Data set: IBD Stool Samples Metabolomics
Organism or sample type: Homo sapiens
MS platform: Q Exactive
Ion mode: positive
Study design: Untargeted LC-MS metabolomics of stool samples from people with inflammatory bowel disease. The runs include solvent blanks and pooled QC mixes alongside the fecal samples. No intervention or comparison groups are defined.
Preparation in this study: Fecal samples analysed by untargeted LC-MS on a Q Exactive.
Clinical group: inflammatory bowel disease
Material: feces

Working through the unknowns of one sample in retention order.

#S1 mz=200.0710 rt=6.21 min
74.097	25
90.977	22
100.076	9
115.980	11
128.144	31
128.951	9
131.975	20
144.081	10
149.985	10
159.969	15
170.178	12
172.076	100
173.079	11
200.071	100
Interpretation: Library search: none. Formula: undetermined. Precursor loses CO to 172.076. Small ions: 144.081 C10H10N+.

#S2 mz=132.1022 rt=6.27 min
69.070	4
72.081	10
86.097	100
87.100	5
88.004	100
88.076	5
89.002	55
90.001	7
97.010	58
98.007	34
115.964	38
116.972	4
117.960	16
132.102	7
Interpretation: [M+H]+ of C6H13NO2; a weak lead is Leucine, CC(C)CC(N)C(=O)O or something close to it. Much of the strong signal is not assigned to this ion.

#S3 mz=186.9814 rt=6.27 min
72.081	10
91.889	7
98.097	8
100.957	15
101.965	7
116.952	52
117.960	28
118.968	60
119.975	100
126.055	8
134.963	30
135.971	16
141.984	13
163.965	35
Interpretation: Likely inorganic or metal-containing ion. Estimated probability 0.80.

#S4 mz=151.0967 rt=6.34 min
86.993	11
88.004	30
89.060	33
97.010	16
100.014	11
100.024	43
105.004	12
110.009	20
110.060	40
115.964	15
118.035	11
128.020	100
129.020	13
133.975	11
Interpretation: Ion formula C6H15O4+; adduct and structure open. Much of the strong signal is not assigned to this ion.

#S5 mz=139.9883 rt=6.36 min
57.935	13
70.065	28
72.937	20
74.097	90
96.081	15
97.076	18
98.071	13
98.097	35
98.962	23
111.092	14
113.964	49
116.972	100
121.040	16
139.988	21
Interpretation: Likely inorganic or metal-containing ion. A better scan would help confirm this. Estimated probability 0.78.

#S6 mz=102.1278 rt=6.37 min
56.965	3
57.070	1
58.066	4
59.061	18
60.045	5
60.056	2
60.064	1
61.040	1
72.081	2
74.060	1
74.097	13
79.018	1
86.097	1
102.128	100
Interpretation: Ion formula C6H16N+; adduct and structure open.

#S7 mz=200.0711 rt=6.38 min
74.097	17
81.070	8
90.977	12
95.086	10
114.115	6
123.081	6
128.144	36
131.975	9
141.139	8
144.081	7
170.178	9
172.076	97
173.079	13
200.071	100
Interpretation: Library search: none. Formula: undetermined. Precursor loses CO to 172.076. Small ions: 144.081 C10H10N+, 123.081 C8H11O+.

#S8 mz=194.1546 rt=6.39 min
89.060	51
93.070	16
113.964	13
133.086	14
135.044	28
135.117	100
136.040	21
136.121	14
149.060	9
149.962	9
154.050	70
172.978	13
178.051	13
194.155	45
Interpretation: Best ion formula, uncertain: C12H20NO+. The call may need more than this one scan. Much of the strong signal is not assigned to this ion.

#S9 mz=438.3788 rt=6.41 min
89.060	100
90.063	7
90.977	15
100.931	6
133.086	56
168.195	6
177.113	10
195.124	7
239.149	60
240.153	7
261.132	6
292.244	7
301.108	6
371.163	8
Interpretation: Ion C23H52NO6+, likely [M+NH4]+ of C23H48O6; structure open. Class: Organooxygen compounds. Estimated probability 0.88.
Ranked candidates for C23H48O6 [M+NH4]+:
2-[2-[2-[2-(2-tridecoxyethoxy)ethoxy]ethoxy]ethoxy]ethanol, CCCCCCCCCCCCCOCCOCCOCCOCCOCCO, p=13%
CCCCCCCCCCCC(C)OCCOCCOCCOCCOCCO (in silico), p=8%
CCCCCCCC(CCCCC)OCCOCCOCCOCCOCCO, p=3%
none of these, p=76%

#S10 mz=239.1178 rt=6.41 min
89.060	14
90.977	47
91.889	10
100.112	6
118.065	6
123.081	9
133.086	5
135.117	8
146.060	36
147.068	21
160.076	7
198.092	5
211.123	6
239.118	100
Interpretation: Best ion formula, uncertain: C15H15N2O+. The call may need more than this one scan. Estimated probability 0.84.

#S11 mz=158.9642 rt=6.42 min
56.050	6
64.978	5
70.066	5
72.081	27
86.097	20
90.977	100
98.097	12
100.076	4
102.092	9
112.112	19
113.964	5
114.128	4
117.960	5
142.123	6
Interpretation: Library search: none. Formula: undetermined.

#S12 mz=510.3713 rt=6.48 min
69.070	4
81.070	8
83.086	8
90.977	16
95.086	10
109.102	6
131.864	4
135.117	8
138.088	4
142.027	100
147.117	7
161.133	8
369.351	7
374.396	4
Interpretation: [M+H]+ of C29H52NO4P; a weak lead is CC(C)CCCC(C)C1CCC2C3CC=C4CC(OP(=O)(O)OCCN)CCC4(C)C3CCC12C or something close to it. Class: Steroids and steroid derivatives. Estimated probability 0.66.

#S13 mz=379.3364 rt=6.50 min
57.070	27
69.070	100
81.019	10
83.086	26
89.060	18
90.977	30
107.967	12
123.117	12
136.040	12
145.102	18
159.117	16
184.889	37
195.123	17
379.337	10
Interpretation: Best ion formula, uncertain: C28H43+. The call may need more than this one scan. Estimated probability 0.55.
Ranked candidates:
Ergosterol, CC(C)C(C)C=CC(C)C1CCC2C3=CC=C4CC(O)CCC4(C)C3CCC21C as [M+H-H2O]+, p=14%
CC(C)C(C)C=CC(C)C1CCC2C3C(O)C=C4CC(O)CCC4(C)C3CCC12C as [M+H-2H2O]+, p=4%
none of these, p=82%

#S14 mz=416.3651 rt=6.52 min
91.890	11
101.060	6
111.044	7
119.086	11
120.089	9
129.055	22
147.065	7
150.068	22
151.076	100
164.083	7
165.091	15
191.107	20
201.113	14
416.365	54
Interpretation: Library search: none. Formula: undetermined. Small ions: 129.055 C6H9O3+, 119.086 C9H11+, 111.044 C6H7O2+, 101.060 C5H9O2+.

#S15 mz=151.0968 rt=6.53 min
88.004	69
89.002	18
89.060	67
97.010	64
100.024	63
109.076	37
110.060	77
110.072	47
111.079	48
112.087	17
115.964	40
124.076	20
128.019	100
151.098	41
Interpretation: Ion formula C6H15O4+; adduct and structure open. A better scan would help confirm this. Much of the strong signal is not assigned to this ion.
